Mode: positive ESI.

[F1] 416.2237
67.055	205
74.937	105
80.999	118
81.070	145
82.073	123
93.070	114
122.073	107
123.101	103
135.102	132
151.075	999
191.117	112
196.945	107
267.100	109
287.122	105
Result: By mass alone: 93.070 C7H9+, 81.070 C6H9+, 67.055 C5H7+. No confident formula. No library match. Elutes at 23.0 min.

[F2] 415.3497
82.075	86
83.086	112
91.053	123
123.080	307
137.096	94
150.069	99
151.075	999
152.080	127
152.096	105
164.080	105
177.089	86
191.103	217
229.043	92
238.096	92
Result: By mass alone: 83.086 C6H11+. Candidate ion formulas, none certain: C23H47N2O4+ 0.12. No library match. Elutes at 23.6 min.

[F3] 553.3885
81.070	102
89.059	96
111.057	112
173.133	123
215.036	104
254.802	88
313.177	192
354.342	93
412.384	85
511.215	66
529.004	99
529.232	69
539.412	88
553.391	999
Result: Composition C30H58NaO5S+; not identified further. This ion alone may not settle the call. Elutes at 24.7 min.

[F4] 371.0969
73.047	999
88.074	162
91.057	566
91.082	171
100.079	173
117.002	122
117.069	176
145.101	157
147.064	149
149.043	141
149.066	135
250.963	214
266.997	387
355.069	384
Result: By mass alone: 145.101 C11H13+, 117.069 C9H9+, 88.074 C4H10NO+. No confident formula. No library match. Elutes at 26.3 min.

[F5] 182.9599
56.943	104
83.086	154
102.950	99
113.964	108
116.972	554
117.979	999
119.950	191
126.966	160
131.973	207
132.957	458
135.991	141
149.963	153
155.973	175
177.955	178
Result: No confident formula. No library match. Elutes at 26.3 min.

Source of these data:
Source: Nepenthes x ventrata
Instrument: Bruker Daltonics maXis series
Run details: time: 72 h; extract: polar (methanol buffer); treatment: untreated (no prey); material: pitcher tissue; method: diluted 1:10 injection, positive mode
Study: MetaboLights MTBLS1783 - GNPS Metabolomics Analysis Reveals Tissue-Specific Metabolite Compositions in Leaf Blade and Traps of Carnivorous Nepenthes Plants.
